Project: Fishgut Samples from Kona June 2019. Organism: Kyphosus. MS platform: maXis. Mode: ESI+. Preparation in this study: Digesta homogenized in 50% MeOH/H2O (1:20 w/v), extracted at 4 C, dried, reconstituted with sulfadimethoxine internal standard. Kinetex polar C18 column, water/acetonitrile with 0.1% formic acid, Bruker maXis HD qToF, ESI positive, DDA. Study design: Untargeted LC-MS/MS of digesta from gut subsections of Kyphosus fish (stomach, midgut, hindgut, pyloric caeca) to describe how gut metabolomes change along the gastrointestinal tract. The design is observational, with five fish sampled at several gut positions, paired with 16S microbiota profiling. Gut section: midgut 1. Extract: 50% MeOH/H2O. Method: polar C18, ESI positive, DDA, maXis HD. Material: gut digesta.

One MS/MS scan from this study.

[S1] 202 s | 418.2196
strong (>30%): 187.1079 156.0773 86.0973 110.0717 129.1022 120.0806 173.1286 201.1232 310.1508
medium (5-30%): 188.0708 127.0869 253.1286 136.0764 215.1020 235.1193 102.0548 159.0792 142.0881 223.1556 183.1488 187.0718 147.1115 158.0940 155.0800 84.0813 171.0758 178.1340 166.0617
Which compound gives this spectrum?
Fragments with one fitting formula: 173.1286 C8H17N2O2+, 156.0773 C6H10N3O2+, 136.0764 C8H10NO+, 127.0869 C6H11N2O+, 120.0806 C8H10N+, 110.0717 C5H8N3+, 102.0548 C4H8NO2+, 84.0813 C5H10N+. Commonly read as 136.0764 (tyrosine immonium), 120.0806 (phenylalanine immonium), 110.0717 (histidine immonium), though other structures fit.
